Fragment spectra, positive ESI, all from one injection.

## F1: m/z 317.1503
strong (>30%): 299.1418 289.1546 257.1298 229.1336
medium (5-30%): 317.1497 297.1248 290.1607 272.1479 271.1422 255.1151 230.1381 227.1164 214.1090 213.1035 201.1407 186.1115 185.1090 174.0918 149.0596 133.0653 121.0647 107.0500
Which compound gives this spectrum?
C17H21N2O4+; most likely C17H20N2O4 as [M+H]+. No structure assigned. It comes off at 180 s.
Peaks: 317.1497: precursor; 289.1546: C16H21N2O3+ (loss of CO); 257.1298: C15H17N2O2+ (loss of C2H4O2); 229.1336: C14H17N2O+ (loss of C3H4O3); 227.1164: C11H17NO4+•; 213.1035: C13H13N2O+; 174.0918: C11H12NO+; 149.0596: C9H9O2+; 133.0653: C9H9O+; 121.0647: C8H9O+; 107.0500: C7H7O+

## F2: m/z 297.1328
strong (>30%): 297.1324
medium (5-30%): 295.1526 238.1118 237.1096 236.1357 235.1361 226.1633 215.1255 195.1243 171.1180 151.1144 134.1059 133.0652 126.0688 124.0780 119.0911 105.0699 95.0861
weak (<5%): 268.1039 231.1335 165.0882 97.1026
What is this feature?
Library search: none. No confident formula. Low-mass fragments fit 105.0699 C8H9+, 95.0861 C7H11+. It comes off at 180 s.

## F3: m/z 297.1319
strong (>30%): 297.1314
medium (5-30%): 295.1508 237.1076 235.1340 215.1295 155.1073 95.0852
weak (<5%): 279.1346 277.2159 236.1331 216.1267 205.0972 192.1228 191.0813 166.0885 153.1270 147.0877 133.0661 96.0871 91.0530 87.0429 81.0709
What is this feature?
Composition C13H22NaO6+; not identified further. This scan alone may not settle the call. It comes off at 180 s.

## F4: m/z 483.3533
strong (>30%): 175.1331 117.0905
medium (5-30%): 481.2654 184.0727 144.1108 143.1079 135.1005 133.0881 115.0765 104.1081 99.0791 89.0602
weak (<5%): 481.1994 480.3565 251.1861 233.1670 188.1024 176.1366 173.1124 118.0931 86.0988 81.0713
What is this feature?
[M+H]+ of C24H50O9, probably PPG (8), CC(O)COC(C)COC(C)COC(C)COC(C)COC(C)COC(C)COC(C)CO. Class: Organooxygen compounds. It comes off at 181 s.
Peaks: 175.1331: C9H19O3+; 117.0905: C6H13O2+; 115.0765: C6H11O2+; 89.0602: C4H9O2+ (*COC(C)CO)
Candidates for C24H50O9 [M+H]+, with the chance of each: 82% PPG (8), CC(O)COC(C)COC(C)COC(C)COC(C)COC(C)COC(C)COC(C)CO; 4% CC(O)COC(C)COC(C)COC(C)COCC(C)OCC(C)OCC(C)OCC(C)O; 14% other

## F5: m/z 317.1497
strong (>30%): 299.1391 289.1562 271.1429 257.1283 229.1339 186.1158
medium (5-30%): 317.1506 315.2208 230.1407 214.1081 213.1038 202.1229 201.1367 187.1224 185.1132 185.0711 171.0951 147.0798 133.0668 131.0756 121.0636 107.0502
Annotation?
C17H21N2O4+; most likely C17H20N2O4 as [M+H]+. No structure assigned. It comes off at 181 s.
Peaks: 317.1506: precursor; 299.1391: C17H19N2O3+ (loss of H2O); 289.1562: C16H21N2O3+ (loss of CO); 257.1283: C15H17N2O2+ (loss of C2H4O2); 230.1407: C14H18N2O+•; 229.1339: C14H17N2O+ (loss of C3H4O3); 214.1081: C10H16NO4+; 202.1229: C13H16NO+; 187.1224: C12H15N2+; 186.1158: C12H14N2+•; 185.0711: C11H9N2O+; 147.0798: C10H11O+; 107.0502: C7H7O+

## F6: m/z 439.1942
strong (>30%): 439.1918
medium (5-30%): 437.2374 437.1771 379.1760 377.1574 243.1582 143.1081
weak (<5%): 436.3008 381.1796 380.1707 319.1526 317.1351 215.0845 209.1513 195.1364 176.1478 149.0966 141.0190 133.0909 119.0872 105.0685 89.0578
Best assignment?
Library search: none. No confident formula. Low-mass fragments fit 149.0966 C10H13O+, 141.0190 C6H5O4+. It comes off at 182 s.

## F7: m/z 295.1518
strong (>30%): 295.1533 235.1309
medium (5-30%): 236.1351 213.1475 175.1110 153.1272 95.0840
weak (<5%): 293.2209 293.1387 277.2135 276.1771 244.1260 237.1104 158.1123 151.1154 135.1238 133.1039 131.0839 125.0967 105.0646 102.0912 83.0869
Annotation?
Best ion formula, uncertain: C14H24NaO5+. It comes off at 183 s.
Peaks: 295.1533: precursor; 237.1104: C11H18NaO4+ (loss of C3H6O); 235.1309: C12H20NaO3+ (loss of C2H4O2); 175.1110: C12H15O+; 153.1272: C10H17O+; 125.0967: C8H13O+

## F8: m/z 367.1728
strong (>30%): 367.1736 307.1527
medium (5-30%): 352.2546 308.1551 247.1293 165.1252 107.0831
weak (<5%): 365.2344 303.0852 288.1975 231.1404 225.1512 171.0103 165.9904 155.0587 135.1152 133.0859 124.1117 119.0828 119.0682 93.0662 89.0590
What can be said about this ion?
Best ion formula, uncertain: C17H28NaO7+. It comes off at 183 s.
Peaks: 367.1736: precursor; 307.1527: C15H24NaO5+ (loss of C2H4O2); 165.1252: C9H18NaO+; 133.0859: C6H13O3+; 89.0590: C4H9O2+

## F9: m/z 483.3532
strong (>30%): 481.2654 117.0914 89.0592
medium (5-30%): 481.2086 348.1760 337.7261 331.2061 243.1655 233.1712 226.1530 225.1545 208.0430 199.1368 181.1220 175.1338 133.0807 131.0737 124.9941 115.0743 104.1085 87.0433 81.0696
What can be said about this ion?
Tentatively PPG (8), CC(O)COC(C)COC(C)COC(C)COC(C)COC(C)COC(C)COC(C)CO (C24H50O9, [M+H]+). Class: Organooxygen compounds. It comes off at 183 s.
Peaks: 181.1220: C11H17O2+; 175.1338: C9H19O3+; 117.0914: C6H13O2+; 89.0592: C4H9O2+; 87.0433: C4H7O2+; 81.0696: C6H9+
Candidates for C24H50O9 [M+H]+, with the chance of each: 63% PPG (8), CC(O)COC(C)COC(C)COC(C)COC(C)COC(C)COC(C)COC(C)CO; 3% CC(O)COC(C)COC(C)COC(C)COCC(C)OCC(C)OCC(C)OCC(C)O; 34% other

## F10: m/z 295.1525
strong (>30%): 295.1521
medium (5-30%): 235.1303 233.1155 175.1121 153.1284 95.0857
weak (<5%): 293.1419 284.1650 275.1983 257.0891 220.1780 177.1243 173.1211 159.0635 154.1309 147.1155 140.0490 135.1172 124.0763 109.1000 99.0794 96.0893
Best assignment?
Best ion formula, uncertain: C14H24NaO5+. This scan alone may not settle the call. It comes off at 184 s.
Peaks: 295.1521: precursor; 235.1303: C12H20NaO3+ (loss of C2H4O2); 233.1155: C12H18NaO3+ (loss of C2H6O2); 177.1243: C10H18NaO+; 175.1121: C12H15O+; 159.0635: C5H12NaO4+; 153.1284: C10H17O+; 135.1172: C10H15+; 95.0857: C7H11+

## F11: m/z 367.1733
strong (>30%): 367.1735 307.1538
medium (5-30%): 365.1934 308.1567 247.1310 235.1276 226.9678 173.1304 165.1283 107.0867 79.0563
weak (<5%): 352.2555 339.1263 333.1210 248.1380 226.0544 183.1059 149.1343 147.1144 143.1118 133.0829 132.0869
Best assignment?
Best ion formula, uncertain: C17H28NaO7+. It comes off at 184 s.
Peaks: 367.1735: precursor; 307.1538: C17H23O5+ (loss of H5NaO2); 247.1310: C13H20NaO3+; 165.1283: C11H17O+; 107.0867: C8H11+

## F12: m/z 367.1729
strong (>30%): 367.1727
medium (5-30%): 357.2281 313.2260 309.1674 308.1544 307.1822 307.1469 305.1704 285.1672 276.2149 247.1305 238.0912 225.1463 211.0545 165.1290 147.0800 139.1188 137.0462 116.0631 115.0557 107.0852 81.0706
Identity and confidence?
Best ion formula, uncertain: C17H28NaO7+. It comes off at 185 s.

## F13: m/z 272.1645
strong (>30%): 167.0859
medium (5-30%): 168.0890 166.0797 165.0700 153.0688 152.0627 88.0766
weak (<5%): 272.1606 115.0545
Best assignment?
C17H22NO2+; most likely C17H21NO2 as [M+H]+. No structure assigned. This scan alone may not settle the call. It comes off at 185 s.
Peaks: 167.0859: C13H11+; 152.0627: C12H8+•; 88.0766: C4H10NO+
Candidates for C17H21NO2 [M+H]+, with the chance of each: 40% Diphenhydramine-N-oxide, C[N+](C)([O-])CCOC(c1ccccc1)c1ccccc1; 60% other

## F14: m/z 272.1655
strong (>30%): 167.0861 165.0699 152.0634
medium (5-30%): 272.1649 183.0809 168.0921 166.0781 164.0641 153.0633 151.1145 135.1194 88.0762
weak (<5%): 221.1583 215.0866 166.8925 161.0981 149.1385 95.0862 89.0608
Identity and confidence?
C17H22NO2+; most likely C17H21NO2 as [M+H]+. No structure assigned. This scan alone may not settle the call. It comes off at 186 s.
Peaks: 272.1649: precursor; 183.0809: C13H11O+ (loss of C4H11NO); 167.0861: C13H11+; 166.0781: C13H10+•; 88.0762: C4H10NO+
Candidates for C17H21NO2 [M+H]+, with the chance of each: 40% Diphenhydramine-N-oxide, C[N+](C)([O-])CCOC(c1ccccc1)c1ccccc1; 60% other

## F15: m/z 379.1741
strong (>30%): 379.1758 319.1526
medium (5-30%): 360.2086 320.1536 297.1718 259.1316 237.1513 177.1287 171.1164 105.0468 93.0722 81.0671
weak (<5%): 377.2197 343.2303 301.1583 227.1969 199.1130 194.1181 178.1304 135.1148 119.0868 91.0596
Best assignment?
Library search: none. No confident formula. Losses from the precursor: C2H4O2 to 319.1526. Low-mass fragments fit 171.1164 C13H15+. It comes off at 187 s.

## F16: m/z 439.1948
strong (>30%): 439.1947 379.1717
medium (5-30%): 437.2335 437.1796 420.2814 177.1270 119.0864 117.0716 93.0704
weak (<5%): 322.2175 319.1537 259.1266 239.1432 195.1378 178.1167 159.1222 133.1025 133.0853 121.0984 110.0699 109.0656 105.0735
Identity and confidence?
Best ion formula, uncertain: C20H32NaO9+. It comes off at 187 s.
Peaks: 439.1947: precursor; 379.1717: C18H28NaO7+ (loss of C2H4O2); 319.1537: C18H23O5+; 239.1432: C17H19O+; 195.1378: C12H19O2+; 177.1270: C12H17O+; 133.0853: C6H13O3+; 119.0864: C9H11+; 109.0656: C7H9O+; 93.0704: C7H9+

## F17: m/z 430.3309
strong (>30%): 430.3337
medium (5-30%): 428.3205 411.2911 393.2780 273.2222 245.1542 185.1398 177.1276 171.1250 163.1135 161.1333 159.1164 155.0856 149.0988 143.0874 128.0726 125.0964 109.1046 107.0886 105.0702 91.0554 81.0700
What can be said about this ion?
Best ion formula, uncertain: C27H44NO3+. It comes off at 187 s.

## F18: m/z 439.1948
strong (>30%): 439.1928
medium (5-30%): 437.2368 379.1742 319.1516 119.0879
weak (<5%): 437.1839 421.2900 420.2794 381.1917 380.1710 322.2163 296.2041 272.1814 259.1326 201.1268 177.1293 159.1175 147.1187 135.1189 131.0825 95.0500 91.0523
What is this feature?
Best ion formula, uncertain: C20H32NaO9+. It comes off at 188 s.
Peaks: 439.1928: precursor; 381.1917: C20H29O7+ (loss of H3NaO2); 379.1742: C18H28NaO7+ (loss of C2H4O2); 319.1516: C16H24NaO5+; 201.1268: C14H17O+; 159.1175: C12H15+; 95.0500: C6H7O+

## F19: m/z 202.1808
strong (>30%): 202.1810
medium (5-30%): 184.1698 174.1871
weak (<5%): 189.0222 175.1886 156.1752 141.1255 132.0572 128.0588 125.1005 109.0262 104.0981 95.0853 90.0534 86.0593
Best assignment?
C11H24NO2+; most likely C11H23NO2 as [M+H]+. No structure assigned. This scan alone may not settle the call. It comes off at 188 s.
Peaks: 202.1810: precursor; 184.1698: C11H22NO+ (loss of H2O); 156.1752: C10H22N+ (loss of CH2O2); 95.0853: C7H11+; 86.0593: C4H8NO+

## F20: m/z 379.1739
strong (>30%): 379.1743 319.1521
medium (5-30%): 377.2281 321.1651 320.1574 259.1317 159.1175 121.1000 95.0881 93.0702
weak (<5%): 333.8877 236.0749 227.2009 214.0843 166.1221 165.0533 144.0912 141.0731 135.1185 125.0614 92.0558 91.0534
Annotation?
Composition C18H28NaO7+; not identified further. This scan alone may not settle the call. It comes off at 188 s.

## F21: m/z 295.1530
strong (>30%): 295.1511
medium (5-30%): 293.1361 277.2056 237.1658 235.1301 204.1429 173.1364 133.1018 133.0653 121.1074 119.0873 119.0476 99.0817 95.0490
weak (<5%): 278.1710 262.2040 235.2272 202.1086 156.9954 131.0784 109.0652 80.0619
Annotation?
Best ion formula, uncertain: C14H24NaO5+. This scan alone may not settle the call. It comes off at 188 s.

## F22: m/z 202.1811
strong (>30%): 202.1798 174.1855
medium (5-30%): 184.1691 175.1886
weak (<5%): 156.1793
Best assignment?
C11H24NO2+; most likely C11H23NO2 as [M+H]+. No structure assigned. This scan alone may not settle the call. It comes off at 189 s.
Peaks: 202.1798: precursor; 184.1691: C11H22NO+ (loss of H2O); 174.1855: C10H24NO+ (loss of CO)

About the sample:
Organism: Homo sapiens
Mass spectrometer: maXis
Material: feces (swab extract)
Extract: 90% ethanol-water
Project: AMG Veg 500 09222016
